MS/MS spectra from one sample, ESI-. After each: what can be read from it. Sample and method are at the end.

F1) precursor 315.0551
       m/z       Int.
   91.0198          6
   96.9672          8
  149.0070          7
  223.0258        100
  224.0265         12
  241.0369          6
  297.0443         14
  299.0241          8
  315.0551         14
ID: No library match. Ranked ion formulas (unconfirmed): C14H11N4O3S-, score 0.56. The first would be C14H12N4O3S as [M-H]-. Under C14H11N4O3S-: fragments: 299.0241 C13H7N4O3S-, 149.0070 C8H5OS-. Losses from the precursor: H2O to 297.0443. Retention time: 16.6 min. Energy setting: 35.

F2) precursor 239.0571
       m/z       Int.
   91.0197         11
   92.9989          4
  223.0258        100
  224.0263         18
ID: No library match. Ranked ion formulas (unconfirmed): C12H7N4O2-, score 0.38. Retention time: 17.7 min. Energy setting: 35.

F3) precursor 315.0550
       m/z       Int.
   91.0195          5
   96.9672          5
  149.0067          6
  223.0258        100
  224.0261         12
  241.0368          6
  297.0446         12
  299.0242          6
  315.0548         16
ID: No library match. Ranked ion formulas (unconfirmed): C13H15O7S-, score 0.09. Losses from the precursor: H2O to 297.0446. Retention time: 17.9 min. Energy setting: 35.

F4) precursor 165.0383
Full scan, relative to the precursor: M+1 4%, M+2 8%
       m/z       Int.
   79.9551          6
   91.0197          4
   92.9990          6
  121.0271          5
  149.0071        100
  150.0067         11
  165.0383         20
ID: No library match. Ranked ion formulas (unconfirmed): C9H9OS-, score 0.42. Retention time: 18.9 min. Energy setting: 35.

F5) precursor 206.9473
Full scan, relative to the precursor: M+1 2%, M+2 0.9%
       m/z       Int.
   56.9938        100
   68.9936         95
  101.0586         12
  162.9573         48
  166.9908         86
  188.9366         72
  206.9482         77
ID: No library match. Formula: undetermined. Losses from the precursor: H2O to 188.9366, CO2 to 162.9573. Retention time: 19.8 min. Energy setting: 35.

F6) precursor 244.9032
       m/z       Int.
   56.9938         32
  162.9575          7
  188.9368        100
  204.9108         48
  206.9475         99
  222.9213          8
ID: Likely inorganic or metal-containing ion. Retention time: 20.3 min. Energy setting: 35.

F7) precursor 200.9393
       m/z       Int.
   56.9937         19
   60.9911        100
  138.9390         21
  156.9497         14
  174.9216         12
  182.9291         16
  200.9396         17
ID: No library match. Formula: undetermined. Losses from the precursor: H2O to 182.9291, CO2 to 156.9497. Retention time: 20.4 min. Energy setting: 35.

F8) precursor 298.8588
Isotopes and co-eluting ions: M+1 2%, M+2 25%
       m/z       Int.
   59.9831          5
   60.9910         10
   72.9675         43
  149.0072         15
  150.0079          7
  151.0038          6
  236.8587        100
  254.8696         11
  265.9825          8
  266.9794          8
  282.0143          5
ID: Likely inorganic or metal-containing ion. Retention time: 20.6 min. Energy setting: 35.

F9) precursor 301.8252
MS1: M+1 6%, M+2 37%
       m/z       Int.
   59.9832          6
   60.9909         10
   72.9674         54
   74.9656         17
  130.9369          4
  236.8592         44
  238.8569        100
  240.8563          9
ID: Likely inorganic or metal-containing ion. Retention time: 20.6 min. Energy setting: 35.

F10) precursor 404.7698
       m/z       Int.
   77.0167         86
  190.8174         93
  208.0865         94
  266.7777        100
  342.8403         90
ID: Likely inorganic or metal-containing ion. Retention time: 21.3 min. Energy setting: 35.

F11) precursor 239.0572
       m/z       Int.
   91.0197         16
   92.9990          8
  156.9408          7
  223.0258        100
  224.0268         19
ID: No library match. Ranked ion formulas (unconfirmed): C12H7N4O2-, score 0.34. Retention time: 21.5 min. Energy setting: 35.

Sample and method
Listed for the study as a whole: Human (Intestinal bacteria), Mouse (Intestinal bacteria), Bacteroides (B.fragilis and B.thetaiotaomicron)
MS platform: Thermo Q-Exactive HF
This injection: material: microbial cells; method: HILIC-HRMS; treatment: 13C-labelled inulin tracer; time: 24 h
Project: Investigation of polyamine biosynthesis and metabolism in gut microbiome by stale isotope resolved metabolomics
